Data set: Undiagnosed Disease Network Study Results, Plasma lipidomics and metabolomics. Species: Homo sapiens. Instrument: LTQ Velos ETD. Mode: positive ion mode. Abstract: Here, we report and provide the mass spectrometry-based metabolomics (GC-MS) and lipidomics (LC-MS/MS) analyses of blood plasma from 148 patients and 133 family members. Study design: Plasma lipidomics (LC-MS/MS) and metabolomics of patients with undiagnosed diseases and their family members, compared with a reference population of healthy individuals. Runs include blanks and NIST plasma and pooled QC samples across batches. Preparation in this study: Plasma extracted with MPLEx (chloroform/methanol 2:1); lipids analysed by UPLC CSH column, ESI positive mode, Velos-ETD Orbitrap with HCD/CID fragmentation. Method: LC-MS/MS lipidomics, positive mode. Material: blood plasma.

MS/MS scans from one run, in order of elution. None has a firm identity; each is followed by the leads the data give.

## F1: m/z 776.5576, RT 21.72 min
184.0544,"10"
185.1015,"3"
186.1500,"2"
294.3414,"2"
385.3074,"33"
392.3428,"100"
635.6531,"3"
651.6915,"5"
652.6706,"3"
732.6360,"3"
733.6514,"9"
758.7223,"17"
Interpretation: Best ion formula, uncertain: C45H79NO7P+.

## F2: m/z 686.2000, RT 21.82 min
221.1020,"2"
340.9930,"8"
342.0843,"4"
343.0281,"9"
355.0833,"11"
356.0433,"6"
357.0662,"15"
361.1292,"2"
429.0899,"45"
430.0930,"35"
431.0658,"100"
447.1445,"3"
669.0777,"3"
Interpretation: Reads as siloxane background ion. This scan alone may not settle the call.

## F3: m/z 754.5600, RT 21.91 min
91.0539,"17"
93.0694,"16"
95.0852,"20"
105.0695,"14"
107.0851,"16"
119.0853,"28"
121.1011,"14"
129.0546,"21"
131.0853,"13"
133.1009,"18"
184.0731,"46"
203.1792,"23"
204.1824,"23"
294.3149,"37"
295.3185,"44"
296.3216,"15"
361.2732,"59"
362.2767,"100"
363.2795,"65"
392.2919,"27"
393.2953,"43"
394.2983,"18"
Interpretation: Small ions: 133.1009 C10H13+, 131.0853 C10H11+, 129.0546 C6H9O3+, 121.1011 C9H13+, 119.0853 C9H11+, 107.0851 C8H11+, 105.0695 C8H9+, 95.0852 C7H11+, 93.0694 C7H9+, 91.0539 C7H7+. Often a marker: 91.0539 (benzyl or tropylium); isomers are possible.

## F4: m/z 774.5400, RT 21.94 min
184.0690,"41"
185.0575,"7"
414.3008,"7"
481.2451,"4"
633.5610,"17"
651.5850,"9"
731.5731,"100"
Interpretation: Best ion formula, uncertain: C45H77NO7P+. This scan alone may not settle the call.

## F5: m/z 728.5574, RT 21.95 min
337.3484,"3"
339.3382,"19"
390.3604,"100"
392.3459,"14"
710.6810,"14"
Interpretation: The ion is C41H79NO7P+. This scan alone may not settle the call.

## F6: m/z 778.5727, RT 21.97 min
294.3692,"2"
361.3167,"6"
387.3461,"39" <C23H47O4+>
392.3320,"100" <C28H42N+>
392.9354,"4"
418.3569,"35"
637.6841,"10"
760.7244,"20"
Interpretation: Best ion formula, uncertain: C45H81NO7P+.

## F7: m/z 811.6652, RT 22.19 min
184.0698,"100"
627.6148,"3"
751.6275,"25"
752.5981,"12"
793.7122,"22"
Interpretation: Best ion formula, uncertain: C47H92N2O6P+.

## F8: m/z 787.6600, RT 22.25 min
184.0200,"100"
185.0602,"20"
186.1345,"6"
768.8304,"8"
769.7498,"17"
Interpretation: Best ion formula, uncertain: C45H90N2O6P+. The selected precursor is its M+2 isotope peak.

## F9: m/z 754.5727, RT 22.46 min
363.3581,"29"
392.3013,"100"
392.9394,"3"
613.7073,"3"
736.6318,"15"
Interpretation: The ion is C43H81NO7P+. This scan alone may not settle the call.

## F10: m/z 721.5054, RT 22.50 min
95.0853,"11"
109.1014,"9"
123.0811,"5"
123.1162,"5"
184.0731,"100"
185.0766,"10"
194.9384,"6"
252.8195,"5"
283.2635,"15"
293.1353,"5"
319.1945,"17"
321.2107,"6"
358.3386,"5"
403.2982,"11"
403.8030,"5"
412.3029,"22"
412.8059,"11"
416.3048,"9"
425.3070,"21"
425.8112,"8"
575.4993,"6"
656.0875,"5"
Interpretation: Small ions: 109.1014 C8H13+, 95.0853 C7H11+.

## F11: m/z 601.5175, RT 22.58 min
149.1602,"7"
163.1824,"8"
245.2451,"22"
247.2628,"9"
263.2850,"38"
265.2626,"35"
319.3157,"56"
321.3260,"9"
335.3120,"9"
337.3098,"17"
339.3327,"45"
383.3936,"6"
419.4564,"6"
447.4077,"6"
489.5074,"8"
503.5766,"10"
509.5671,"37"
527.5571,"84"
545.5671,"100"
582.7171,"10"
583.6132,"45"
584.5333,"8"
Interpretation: Best ion formula, uncertain: C39H69O4+. This scan alone may not settle the call.

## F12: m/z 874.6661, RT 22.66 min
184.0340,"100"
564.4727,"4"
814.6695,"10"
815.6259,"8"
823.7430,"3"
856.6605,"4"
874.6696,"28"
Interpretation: The ion is C52H93NO7P+. This scan alone may not settle the call. Some main peaks are unassigned, so the spectrum may be mixed.

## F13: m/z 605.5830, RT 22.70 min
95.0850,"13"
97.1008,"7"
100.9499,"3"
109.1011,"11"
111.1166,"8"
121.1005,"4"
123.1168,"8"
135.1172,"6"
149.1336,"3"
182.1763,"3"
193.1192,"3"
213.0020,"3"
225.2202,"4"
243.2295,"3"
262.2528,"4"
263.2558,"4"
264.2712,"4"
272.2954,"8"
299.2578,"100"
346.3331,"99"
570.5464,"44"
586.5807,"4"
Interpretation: Reads as inorganic or metal-containing ion. This scan alone may not settle the call.

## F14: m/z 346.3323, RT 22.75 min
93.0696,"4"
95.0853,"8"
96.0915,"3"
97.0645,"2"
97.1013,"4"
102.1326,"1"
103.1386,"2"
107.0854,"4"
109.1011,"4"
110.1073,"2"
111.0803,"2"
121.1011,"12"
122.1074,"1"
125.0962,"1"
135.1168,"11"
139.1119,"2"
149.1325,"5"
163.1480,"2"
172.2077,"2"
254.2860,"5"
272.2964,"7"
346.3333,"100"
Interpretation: Small ions: 139.1119 C9H15O+, 135.1168 C10H15+, 125.0962 C8H13O+, 121.1011 C9H13+, 111.0803 C7H11O+, 109.1011 C8H13+, 107.0854 C8H11+, 97.1013 C7H13+, 97.0645 C6H9O+, 95.0853 C7H11+, 93.0696 C7H9+. Ranked ion formulas (unconfirmed): C20H44NO3+ (66% of fragment height).

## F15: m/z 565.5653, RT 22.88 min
281.2952,"27" <C18H37N2+>
282.2789,"100" <C18H36NO+>
299.3055,"47" <C18H39N2O+>
309.3263,"27" <C20H41N2+>
310.3104,"99" <C20H40NO+>
327.3368,"46" <C20H43N2O+>
565.5657,"4" <C36H73N2O2+ (precursor)>
Interpretation: [M+H]+ of C36H72N2O2; probably N-[2-(hexadecanoylamino)ethyl]octadecanamide, CCCCCCCCCCCCCCCCCC(=O)NCCNC(=O)CCCCCCCCCCCCCCC or a near isomer.
Possible structures for C36H72N2O2 [M+H]+ (probability): N-[2-(hexadecanoylamino)ethyl]octadecanamide, CCCCCCCCCCCCCCCCCC(=O)NCCNC(=O)CCCCCCCCCCCCCCC: 0.73 | something else: 0.27
